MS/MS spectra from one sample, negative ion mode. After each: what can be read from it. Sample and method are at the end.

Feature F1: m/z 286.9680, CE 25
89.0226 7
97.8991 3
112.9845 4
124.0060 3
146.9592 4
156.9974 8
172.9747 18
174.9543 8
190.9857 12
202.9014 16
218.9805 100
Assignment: Reads as inorganic or metal-containing ion. Estimated probability 0.80. Observed at 90 s.

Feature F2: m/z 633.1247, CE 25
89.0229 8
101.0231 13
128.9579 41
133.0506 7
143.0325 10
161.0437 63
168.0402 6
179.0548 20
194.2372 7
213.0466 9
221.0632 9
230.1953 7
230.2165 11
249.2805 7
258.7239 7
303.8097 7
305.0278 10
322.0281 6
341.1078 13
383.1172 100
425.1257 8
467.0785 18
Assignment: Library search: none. Formula: undetermined. Observed at 67 s.

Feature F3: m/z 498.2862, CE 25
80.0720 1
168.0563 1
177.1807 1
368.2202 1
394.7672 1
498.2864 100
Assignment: Ion formula probably C26H44NO6S-. Observed at 71 s.

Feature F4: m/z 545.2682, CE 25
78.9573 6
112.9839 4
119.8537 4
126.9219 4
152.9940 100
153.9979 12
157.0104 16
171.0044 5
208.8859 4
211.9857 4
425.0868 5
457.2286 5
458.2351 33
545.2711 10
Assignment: Tentatively the lipid LPS 20:4 (C26H44NO9P, [M-H]-). The selected precursor is its M+1 isotope peak. Estimated probability 0.51. Observed at 84 s.

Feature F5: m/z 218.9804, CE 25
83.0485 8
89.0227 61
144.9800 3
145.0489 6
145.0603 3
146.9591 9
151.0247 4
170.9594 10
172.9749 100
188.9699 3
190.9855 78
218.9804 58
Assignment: Reads as inorganic or metal-containing ion. Estimated probability 0.80. Observed at 92 s.

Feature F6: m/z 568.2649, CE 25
78.9572 5
152.9939 100 C3H6O5P-
171.0046 5 C3H8O6P-
481.2333 23 C25H38O7P- (loss of C3H5NO2)
568.2606 3 precursor
Assignment: Tentatively the lipid LPS 22:6 (C28H44NO9P, [M-H]-). Estimated probability 0.55. Observed at 86 s.

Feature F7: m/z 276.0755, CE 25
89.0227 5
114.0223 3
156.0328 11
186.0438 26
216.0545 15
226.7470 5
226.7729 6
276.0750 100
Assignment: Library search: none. Formula: undetermined. Precursor loses C2H4O2 to 216.0545, C6H10O5 to 114.0223. Observed at 86 s.

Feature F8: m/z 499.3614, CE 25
89.0226 31
110.9297 14
125.0954 92 C8H13O-
157.0098 17
169.0879 11
187.0956 41 C9H15O4-
218.9799 23
243.1214 38 C12H19O5-
255.2314 100 C16H31O2-
261.1324 50 C12H21O6-
263.0066 40
451.8930 10
473.4972 10
499.3614 35 precursor
Assignment: The ion is C28H51O7-. This scan alone may not settle the call. Estimated probability 0.98. Observed at 82 s.

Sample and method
Sample origin: Mus musculus
MS platform: Thermo Q Exactive Plus Orbitrap
Time: 16 weeks
Material: liver
Treatment: high-fat diet
Genotype: LBP overexpression knock-in (LBP KI/KI)
Method: negative mode, reversed phase C18
Sample: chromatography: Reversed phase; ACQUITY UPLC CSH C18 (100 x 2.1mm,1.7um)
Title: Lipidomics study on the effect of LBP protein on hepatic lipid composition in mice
